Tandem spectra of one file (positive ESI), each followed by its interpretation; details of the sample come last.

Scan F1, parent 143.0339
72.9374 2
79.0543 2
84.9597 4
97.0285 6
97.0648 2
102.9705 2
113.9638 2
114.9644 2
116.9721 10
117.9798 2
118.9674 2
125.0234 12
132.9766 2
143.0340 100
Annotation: Likely formula C6H6O4 ([M+H]+, ion C6H7O4+). RT = 2.7 min

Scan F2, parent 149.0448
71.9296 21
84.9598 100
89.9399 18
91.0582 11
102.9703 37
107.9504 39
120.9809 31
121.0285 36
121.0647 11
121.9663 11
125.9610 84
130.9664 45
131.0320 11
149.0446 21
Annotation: No annotation. RT = 2.8 min

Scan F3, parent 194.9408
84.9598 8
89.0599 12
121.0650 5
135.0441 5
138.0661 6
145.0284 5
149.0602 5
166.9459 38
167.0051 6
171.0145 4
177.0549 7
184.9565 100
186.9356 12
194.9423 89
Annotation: Losses from the precursor: CO to 166.9459. RT = 2.8 min

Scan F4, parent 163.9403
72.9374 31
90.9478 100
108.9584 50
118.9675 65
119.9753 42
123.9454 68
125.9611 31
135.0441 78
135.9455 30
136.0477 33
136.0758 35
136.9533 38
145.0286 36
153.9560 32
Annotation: Likely inorganic or metal-containing ion. (p = 0.80). RT = 2.9 min

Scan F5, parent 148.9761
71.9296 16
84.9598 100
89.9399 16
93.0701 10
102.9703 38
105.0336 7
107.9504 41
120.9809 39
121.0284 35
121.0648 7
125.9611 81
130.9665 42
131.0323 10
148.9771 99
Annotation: Reads as iron adduct ion (FeC2H7NO3+). (p = 0.97). RT = 3.0 min

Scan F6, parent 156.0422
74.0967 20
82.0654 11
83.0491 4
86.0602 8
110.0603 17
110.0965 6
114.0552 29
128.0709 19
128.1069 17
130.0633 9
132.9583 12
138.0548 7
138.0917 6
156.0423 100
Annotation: By mass alone: 83.0491 C5H7O+. RT = 3.0 min

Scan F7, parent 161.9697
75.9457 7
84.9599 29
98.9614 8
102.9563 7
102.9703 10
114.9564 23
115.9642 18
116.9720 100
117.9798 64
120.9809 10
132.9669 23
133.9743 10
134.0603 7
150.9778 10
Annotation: Likely inorganic or metal-containing ion. (p = 0.80). RT = 3.1 min

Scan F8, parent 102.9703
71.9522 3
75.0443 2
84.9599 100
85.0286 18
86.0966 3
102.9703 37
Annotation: Likely inorganic or metal-containing ion. (p = 0.65). RT = 3.1 min

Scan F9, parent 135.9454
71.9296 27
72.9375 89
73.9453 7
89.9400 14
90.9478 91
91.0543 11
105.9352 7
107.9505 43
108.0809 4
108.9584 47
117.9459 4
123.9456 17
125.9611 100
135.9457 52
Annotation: Likely inorganic or metal-containing ion. (p = 0.80). RT = 3.5 min

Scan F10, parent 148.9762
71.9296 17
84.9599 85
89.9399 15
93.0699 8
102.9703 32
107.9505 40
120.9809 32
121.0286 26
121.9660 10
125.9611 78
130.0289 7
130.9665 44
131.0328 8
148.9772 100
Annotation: Reads as iron adduct ion (FeC2H7NO3+). (p = 0.97). RT = 3.5 min

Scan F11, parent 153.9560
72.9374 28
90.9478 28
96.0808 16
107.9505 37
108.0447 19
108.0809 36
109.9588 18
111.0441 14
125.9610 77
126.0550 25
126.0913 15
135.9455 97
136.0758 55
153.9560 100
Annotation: Reads as iron adduct ion (FeCH6O5+). (p = 0.97). RT = 3.6 min

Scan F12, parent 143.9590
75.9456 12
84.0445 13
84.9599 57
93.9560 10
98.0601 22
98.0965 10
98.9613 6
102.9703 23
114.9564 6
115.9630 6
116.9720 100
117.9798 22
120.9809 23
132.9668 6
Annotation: Likely inorganic or metal-containing ion. (p = 0.80). RT = 3.6 min

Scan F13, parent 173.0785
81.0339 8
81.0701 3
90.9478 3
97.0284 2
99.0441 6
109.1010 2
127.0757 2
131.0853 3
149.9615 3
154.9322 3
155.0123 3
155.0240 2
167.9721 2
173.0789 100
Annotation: By mass alone: 99.0441 C5H7O2+, 97.0284 C5H5O2+. RT = 3.7 min

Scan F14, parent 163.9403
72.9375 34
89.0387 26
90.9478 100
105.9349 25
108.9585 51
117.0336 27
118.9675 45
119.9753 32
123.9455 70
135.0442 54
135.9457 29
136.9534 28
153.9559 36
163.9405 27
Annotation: Likely inorganic or metal-containing ion. (p = 0.80). RT = 3.7 min

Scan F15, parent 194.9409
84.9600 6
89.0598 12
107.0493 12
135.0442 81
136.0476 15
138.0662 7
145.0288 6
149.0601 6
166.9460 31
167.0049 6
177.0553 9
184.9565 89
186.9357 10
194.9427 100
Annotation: Losses from the precursor: CO to 166.9460. RT = 3.8 min

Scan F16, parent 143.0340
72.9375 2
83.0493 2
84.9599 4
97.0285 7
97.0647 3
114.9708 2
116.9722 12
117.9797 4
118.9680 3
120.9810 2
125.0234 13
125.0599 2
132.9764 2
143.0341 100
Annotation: Likely formula C6H6O4 ([M+H]+, ion C6H7O4+). RT = 3.8 min

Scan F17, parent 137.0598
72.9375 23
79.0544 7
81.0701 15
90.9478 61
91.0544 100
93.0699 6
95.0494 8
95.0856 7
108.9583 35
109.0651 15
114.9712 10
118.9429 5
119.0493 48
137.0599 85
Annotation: Likely formula C8H8O2 ([M+H]+, ion C8H9O2+). (p = 0.70). RT = 3.9 min.
Structure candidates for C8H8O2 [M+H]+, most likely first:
  Phenylacetic acid, O=C(O)Cc1ccccc1 0.08
  7,7a-dihydro-4H-1-benzofuran-2-one, O=C1C=C2CC=CCC2O1 0.06
  4-ethylcyclohexa-3,5-diene-1,2-dione, CCC1=CC(=O)C(=O)C=C1 0.05
  not listed 0.81
Peaks:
  79.0544 C6H7+ (C2H2O2 lost)
  81.0701 C6H9+ (C2O2 lost)
  91.0544 C7H7+ (CH2O2 lost)
  93.0699 C7H9+ (CO2 lost)
  95.0494 C6H7O+ (C2H2O lost)
  109.0651 C7H9O+ (CO lost)
  119.0493 C8H7O+ (H2O lost)
  137.0599 C8H9O2+ precursor

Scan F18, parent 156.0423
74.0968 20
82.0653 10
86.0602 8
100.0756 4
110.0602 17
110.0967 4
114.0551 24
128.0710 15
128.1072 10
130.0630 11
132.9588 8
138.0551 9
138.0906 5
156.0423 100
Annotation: Composition C5H11KNO2+; not identified further. Another ion of the same compound would help confirm this. RT = 4.0 min

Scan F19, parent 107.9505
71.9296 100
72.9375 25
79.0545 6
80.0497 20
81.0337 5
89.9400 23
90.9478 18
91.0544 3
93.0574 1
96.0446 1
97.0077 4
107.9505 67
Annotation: Likely inorganic or metal-containing ion. (p = 0.80). RT = 4.0 min

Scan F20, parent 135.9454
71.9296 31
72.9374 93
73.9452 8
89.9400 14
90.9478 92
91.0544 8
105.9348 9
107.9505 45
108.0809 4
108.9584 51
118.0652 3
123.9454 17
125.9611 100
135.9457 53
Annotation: Likely inorganic or metal-containing ion. (p = 0.80). RT = 4.1 min

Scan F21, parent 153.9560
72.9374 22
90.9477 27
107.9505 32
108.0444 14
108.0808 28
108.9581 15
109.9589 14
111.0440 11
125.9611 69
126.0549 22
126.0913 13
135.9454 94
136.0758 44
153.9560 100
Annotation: Reads as iron adduct ion (FeCH6O5+). (p = 0.97). RT = 4.1 min

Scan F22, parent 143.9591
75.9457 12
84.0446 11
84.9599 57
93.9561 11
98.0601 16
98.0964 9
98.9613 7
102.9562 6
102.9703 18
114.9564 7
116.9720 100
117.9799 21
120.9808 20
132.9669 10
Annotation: Likely inorganic or metal-containing ion. (p = 0.80). RT = 4.1 min

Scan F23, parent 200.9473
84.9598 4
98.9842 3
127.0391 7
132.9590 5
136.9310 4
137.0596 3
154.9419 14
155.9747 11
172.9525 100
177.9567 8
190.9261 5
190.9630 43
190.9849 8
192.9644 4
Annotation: Likely inorganic or metal-containing ion. (p = 0.80). RT = 4.2 min

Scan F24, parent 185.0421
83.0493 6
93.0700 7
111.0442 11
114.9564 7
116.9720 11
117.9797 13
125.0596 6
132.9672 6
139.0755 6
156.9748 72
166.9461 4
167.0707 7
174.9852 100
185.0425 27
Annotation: Ion formula probably C6H10NaO5+. This scan alone may not settle the call. Much of the strong signal is not assigned to this ion. RT = 4.2 min

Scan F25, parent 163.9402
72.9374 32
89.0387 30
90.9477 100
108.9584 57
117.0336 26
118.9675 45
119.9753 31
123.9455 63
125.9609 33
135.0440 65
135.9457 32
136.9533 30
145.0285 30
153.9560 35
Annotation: Likely inorganic or metal-containing ion. (p = 0.80). RT = 4.2 min

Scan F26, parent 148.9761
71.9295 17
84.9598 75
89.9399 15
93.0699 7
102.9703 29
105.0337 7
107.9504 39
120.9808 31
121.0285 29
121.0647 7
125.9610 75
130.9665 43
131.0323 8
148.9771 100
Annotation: Reads as iron adduct ion (FeC2H7NO3+). (p = 0.97). RT = 4.3 min

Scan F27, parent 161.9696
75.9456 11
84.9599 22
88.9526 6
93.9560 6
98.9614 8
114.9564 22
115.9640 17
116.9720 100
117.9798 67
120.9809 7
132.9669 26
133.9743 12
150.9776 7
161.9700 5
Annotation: Likely inorganic or metal-containing ion. (p = 0.80). RT = 4.3 min

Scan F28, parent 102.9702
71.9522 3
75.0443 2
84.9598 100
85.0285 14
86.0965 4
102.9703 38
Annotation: Likely inorganic or metal-containing ion. (p = 0.65). RT = 4.4 min

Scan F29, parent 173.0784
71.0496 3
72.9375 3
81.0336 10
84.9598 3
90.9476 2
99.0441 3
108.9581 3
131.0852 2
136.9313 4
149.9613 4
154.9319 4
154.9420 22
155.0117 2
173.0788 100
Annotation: By mass alone: 99.0441 C5H7O2+. RT = 4.4 min

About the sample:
Acquired on: Q Exactive
Method: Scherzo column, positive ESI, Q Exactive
Run type: blank
Title: Tomato Endophyte Positive Mode
MassIVE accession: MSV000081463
